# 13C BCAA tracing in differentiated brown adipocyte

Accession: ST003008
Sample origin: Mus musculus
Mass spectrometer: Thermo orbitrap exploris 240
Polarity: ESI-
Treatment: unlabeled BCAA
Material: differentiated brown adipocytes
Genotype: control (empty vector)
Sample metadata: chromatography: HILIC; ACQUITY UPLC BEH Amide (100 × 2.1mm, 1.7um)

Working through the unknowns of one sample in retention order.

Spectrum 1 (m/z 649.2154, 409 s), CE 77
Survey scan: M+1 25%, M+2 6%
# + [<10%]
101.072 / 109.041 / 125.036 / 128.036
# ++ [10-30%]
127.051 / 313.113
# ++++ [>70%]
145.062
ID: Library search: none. Ranked ion formulas (unconfirmed): C32H33N4O11- (score 0.30, explains 100%). Low-mass fragments fit 145.062 C5H9N2O3-, 127.051 C5H7N2O2-.

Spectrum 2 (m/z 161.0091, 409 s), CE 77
# + [<10%]
70.027 / 81.035 / 86.067 / 104.973 / 119.035 / 145.021
# ++ [10-30%]
44.998 [CHO2-] / 87.056 / 89.025 [C3H5O3- loss of C2O3] / 99.056 / 101.025 / 118.923 / 131.035 / 143.036
# +++ [30-70%]
59.014 [C2H3O2-] / 71.014 [C3H3O2- loss of C2H2O4] / 74.025 / 85.030 / 99.045 / 131.046
# ++++ [>70%]
57.035 / 73.030 [C3H5O2- loss of C2O4]
ID: Ion formula probably C5H5O6-. Confidence 0.81. The spectrum may be mixed.

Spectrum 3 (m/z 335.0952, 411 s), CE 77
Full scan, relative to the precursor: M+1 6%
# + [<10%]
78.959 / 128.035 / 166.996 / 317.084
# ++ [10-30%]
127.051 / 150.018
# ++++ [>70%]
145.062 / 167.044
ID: Possibly a dimer of the ion at 167.044. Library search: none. No confident formula. Low-mass fragments fit 127.051 C5H7N2O2-.

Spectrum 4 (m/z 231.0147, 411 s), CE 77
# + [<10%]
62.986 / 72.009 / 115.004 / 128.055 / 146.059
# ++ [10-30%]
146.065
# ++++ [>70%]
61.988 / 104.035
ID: Composition C8H7O8-; not identified further. Another ion of the same compound would help confirm this. Some main peaks are unassigned, so the spectrum may be mixed. The spectrum may be mixed.

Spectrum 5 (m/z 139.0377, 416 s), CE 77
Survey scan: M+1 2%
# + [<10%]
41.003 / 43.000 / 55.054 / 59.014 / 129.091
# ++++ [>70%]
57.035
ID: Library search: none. Ranked ion formulas (unconfirmed): C5H6F3O- (score 0.75, explains 64%). Top candidate: [M-H]- of C5H7F3O. Low-mass fragments fit 57.035 C3H5O-.

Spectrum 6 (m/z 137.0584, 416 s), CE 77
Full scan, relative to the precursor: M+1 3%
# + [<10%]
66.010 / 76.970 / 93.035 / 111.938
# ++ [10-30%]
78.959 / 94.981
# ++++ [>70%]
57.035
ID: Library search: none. No confident formula. Low-mass fragments fit 93.035 C6H5O-, 57.035 C3H5O-.

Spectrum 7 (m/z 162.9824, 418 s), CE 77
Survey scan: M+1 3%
# + [<10%]
56.996 [F3-] / 61.988 / 68.026 / 69.927 / 83.942 / 85.907 / 97.027 / 160.881
# ++++ [>70%]
118.993 [C2F5- loss of CO2]
ID: Likely PFPrA, O=C(O)C(F)(F)C(F)(F)F or a close isomer (C3HF5O2, [M-H]-). Confidence 0.85.
Ranked candidates for C3HF5O2 [M-H]-: 0.42 PFPrA, O=C(O)C(F)(F)C(F)(F)F; 0.58 other

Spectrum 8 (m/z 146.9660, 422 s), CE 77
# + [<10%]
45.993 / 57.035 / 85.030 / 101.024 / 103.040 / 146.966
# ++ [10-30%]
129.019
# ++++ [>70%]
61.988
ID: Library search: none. No confident formula.
